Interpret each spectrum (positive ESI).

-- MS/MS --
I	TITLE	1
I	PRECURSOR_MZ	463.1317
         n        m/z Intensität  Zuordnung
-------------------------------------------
         1   167.0545         23
         2   223.0634         96
         3   224.0624         14
         4   225.0445         37
         5   226.0440         13
         6   227.0370          7
         7   281.0574         13
         8   297.0821         48
         9   298.0800          6
        10   299.0641        100
        11   300.0639         41
        12   301.0596         15
        13   355.0688         22
        14   357.0709          7
        15   361.0266          7 C17H8F3N2O2S+
        16   371.1007         16
        17   372.1076          6
        18   373.0999          6
ID: Best ion formula, uncertain: C23H22F3N2O3S+. It comes off at 5.1 min.

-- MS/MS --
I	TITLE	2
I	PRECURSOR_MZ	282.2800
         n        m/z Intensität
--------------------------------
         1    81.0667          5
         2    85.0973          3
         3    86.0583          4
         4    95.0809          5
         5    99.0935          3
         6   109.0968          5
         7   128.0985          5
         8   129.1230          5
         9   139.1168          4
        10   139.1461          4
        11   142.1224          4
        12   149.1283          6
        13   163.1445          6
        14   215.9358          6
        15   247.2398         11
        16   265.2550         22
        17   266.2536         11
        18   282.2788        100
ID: Best ion formula, uncertain: C18H36NO+. It comes off at 5.2 min.

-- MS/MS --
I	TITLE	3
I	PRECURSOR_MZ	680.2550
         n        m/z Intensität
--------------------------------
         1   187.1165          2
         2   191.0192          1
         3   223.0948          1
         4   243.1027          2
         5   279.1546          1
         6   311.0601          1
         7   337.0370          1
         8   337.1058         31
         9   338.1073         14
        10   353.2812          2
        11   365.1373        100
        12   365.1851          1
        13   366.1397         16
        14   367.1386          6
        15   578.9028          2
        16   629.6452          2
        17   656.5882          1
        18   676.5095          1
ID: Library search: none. Tentative formulas, best first: C32H42NO15+, score 0.30. It comes off at 5.4 min.

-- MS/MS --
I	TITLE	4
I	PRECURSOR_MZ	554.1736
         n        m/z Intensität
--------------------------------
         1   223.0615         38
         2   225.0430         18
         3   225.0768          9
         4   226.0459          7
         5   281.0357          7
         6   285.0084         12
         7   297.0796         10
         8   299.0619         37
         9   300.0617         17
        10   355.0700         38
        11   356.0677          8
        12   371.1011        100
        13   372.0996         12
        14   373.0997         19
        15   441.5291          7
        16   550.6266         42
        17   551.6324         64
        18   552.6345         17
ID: Reads as siloxane background ion. A better scan would help confirm this. It comes off at 5.4 min.

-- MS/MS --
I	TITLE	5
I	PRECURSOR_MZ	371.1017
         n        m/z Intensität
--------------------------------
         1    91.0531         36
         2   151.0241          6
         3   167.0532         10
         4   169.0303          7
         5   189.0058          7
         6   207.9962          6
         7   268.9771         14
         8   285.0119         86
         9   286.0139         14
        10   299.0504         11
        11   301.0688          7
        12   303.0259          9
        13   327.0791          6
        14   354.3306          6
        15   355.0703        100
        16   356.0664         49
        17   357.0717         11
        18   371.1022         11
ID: Reads as siloxane background ion. It comes off at 5.4 min.

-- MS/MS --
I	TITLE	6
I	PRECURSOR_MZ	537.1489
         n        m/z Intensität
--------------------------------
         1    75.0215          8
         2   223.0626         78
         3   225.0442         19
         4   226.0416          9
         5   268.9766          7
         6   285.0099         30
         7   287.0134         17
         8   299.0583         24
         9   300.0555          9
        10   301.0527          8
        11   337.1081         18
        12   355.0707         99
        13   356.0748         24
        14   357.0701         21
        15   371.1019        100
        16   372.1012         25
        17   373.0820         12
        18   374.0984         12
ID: Reads as siloxane background ion. It comes off at 5.4 min.

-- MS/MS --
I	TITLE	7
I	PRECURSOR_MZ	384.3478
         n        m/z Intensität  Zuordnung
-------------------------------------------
         1   101.0753          4
         2   128.1054         11 C7H14NO+
         3   142.1188          5
         4   151.1467          5  C11H19+
         5   185.0437          4
         6   189.0888          5
         7   217.0211          5
         8   223.0980          4
         9   247.2415          5
        10   249.1420          4
        11   321.2982          9
        12   322.3276          5
        13   323.1298          6
        14   338.3416        100 C22H44NO+ (loss of CH2O2)
        15   339.3467         18
        16   340.3501          6
        17   355.1402          5
        18   382.4416          5
ID: Best ion formula, uncertain: C23H46NO3+. It comes off at 5.5 min.

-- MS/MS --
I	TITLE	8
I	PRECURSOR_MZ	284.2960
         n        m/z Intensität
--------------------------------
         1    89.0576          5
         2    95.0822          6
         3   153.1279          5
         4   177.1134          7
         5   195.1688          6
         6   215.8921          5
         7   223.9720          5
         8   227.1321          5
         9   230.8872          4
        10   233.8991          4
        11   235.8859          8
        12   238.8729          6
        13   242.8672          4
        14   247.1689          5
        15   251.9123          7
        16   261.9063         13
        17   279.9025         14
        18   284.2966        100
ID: Best ion formula, uncertain: C18H38NO+. A better scan would help confirm this. It comes off at 5.5 min.

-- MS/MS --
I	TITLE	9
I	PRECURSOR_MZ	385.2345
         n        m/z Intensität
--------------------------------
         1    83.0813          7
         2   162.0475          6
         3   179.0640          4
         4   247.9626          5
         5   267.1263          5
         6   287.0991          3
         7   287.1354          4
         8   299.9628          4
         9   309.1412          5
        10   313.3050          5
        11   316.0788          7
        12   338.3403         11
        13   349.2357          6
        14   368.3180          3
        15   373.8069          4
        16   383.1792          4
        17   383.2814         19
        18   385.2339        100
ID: Composition C22H34NaO4+; not identified further. Another ion of the same compound would help confirm this. It comes off at 5.6 min.

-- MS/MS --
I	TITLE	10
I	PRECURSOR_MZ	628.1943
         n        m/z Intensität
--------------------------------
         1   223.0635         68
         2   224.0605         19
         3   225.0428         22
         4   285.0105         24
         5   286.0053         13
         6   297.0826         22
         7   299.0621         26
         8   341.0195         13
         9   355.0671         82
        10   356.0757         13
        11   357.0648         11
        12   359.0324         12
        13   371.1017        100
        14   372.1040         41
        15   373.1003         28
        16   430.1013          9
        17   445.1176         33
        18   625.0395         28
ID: Reads as siloxane background ion. It comes off at 5.7 min.

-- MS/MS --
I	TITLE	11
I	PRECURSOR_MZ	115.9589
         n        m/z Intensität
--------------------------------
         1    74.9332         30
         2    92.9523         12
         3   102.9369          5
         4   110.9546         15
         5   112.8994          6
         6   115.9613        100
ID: Reads as inorganic or metal-containing ion. It comes off at 5.8 min.

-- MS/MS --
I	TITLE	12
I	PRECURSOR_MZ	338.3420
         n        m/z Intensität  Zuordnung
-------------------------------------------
         1   125.1293          4
         2   184.1718          5
         3   254.2408          4
         4   268.2605          4 C17H34NO+ (loss of C5H10)
         5   303.3030          8 C22H39+ (loss of H2O + NH3)
         6   321.3140         17 C22H41O+ (loss of NH3)
         7   322.3179          4
         8   338.3432        100 precursor
ID: A weak lead: FA 22:1 amide, C22H43NO, [M+H]+. It comes off at 5.9 min.

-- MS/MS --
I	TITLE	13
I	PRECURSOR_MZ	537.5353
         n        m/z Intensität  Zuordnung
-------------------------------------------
         1   108.0819          2
         2   271.2828          3
         3   281.2935         19 C18H37N2+
         4   282.2796         66 C18H36NO+
         5   283.2831         17
         6   283.3195          5
         7   284.2865          2
         8   284.9961          2
         9   299.3070         50 C18H39N2O+
        10   300.3119          6
        11   444.3355          2
        12   455.7718          2
        13   489.8111          8
        14   503.8503          2
        15   519.5315          5
        16   535.3094          2
        17   535.8647          2
        18   537.5352        100 precursor
ID: Tentatively N-[2-(hexadecanoylamino)ethyl]hexadecanamide, CCCCCCCCCCCCCCCC(=O)NCCNC(=O)CCCCCCCCCCCCCCC or a related isomer (C34H68N2O2, [M+H]+). Likely class: Fatty Acyls. It comes off at 6.0 min.
Ranked candidates for C34H68N2O2 [M+H]+: N-[2-(hexadecanoylamino)ethyl]hexadecanamide, CCCCCCCCCCCCCCCC(=O)NCCNC(=O)CCCCCCCCCCCCCCC 0.64; something else 0.36

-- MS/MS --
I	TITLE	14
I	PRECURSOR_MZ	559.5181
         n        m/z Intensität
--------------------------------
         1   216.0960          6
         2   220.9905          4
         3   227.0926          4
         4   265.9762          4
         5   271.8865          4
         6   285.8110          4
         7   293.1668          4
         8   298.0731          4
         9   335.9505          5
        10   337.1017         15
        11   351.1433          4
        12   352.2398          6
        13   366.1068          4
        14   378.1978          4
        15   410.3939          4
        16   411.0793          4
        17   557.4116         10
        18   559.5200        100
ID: Composition C34H68N2NaO2+; not identified further. Another ion of the same compound would help confirm this. It comes off at 6.0 min.

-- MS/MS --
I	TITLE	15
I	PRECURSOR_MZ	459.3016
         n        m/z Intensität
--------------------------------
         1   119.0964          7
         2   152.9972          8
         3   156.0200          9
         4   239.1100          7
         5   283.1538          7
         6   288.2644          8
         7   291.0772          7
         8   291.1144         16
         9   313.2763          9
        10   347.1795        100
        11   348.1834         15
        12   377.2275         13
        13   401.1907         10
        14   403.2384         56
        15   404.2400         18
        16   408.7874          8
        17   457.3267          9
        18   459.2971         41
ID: Composition C28H44O3P+; not identified further. A better scan would help confirm this. It comes off at 6.0 min.

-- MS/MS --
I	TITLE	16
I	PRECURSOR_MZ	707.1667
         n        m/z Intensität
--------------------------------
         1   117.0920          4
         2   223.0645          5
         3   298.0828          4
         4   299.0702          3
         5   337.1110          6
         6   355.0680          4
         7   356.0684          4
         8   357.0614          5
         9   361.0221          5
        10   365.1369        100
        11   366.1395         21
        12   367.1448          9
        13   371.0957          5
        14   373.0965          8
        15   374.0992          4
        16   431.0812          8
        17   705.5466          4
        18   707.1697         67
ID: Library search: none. Tentative formulas, best first: C32H35O16S+, score 0.10. It comes off at 6.1 min.

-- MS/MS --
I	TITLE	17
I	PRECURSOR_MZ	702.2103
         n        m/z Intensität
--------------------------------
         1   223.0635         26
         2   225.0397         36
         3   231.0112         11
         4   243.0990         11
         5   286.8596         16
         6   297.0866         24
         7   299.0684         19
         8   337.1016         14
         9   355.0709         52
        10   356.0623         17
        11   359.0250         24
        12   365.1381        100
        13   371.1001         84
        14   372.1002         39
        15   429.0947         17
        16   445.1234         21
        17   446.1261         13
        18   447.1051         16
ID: Reads as siloxane background ion. A better scan would help confirm this. It comes off at 6.1 min.

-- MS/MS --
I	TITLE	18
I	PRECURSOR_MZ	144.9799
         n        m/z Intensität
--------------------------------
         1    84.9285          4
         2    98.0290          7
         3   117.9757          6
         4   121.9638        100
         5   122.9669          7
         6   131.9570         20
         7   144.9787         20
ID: Reads as inorganic or metal-containing ion. A better scan would help confirm this. It comes off at 6.2 min.

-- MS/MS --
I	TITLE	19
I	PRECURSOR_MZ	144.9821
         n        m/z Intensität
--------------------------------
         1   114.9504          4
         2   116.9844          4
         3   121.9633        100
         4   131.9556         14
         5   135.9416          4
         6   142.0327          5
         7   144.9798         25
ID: Best ion formula, uncertain: C5H2N2NaS+. A better scan would help confirm this. Much of the strong signal is not assigned to this ion. It comes off at 6.3 min.

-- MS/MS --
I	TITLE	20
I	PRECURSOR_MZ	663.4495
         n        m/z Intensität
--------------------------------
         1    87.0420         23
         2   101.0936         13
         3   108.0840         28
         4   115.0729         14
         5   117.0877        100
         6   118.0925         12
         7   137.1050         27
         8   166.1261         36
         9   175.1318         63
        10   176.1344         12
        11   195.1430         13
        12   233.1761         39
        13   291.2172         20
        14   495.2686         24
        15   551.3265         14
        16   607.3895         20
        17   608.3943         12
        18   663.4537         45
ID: Composition C42H64O4P+; not identified further. A better scan would help confirm this. Much of the strong signal is not assigned to this ion. It comes off at 6.3 min.

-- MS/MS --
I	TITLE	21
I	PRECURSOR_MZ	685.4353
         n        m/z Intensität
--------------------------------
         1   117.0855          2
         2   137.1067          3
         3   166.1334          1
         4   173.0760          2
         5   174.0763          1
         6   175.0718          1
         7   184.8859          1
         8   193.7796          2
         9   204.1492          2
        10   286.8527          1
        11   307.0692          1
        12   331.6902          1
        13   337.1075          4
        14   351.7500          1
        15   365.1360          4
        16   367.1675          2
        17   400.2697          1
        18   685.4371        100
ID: Composition C42H63NaO4P+; not identified further. Another ion of the same compound would help confirm this. It comes off at 6.3 min.

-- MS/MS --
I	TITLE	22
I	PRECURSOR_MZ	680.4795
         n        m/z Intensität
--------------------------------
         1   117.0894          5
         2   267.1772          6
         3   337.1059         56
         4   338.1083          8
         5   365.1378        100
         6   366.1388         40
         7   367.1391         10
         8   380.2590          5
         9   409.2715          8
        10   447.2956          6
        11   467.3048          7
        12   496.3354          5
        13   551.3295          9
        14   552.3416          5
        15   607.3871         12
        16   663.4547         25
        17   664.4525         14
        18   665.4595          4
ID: Best ion formula, uncertain: C42H67NO4P+. A better scan would help confirm this. It comes off at 6.4 min.

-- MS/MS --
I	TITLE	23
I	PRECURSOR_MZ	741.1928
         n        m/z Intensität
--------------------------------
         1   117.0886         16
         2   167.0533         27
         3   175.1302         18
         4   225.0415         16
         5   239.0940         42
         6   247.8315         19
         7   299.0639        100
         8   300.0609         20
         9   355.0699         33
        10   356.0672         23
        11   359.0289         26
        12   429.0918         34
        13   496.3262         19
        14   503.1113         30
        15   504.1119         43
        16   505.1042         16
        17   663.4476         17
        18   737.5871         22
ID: Reads as siloxane background ion. A better scan would help confirm this. It comes off at 6.4 min.

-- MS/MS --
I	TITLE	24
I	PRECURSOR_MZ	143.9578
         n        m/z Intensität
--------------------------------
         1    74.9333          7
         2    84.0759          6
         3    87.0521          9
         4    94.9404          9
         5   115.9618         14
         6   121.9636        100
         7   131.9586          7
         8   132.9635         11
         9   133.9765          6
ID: Reads as inorganic or metal-containing ion. A better scan would help confirm this. It comes off at 6.5 min.

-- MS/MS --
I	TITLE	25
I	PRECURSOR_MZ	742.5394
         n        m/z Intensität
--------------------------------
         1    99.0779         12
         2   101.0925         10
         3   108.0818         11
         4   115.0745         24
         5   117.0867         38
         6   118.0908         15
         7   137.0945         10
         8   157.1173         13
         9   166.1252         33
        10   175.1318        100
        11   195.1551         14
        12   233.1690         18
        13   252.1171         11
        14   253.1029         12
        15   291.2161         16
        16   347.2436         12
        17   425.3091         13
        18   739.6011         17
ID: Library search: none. No confident formula. By mass alone: 108.0818 C7H10N+. It comes off at 6.7 min.

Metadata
MS platform: maXis
Run type: blank
Title: DrugMetabolism
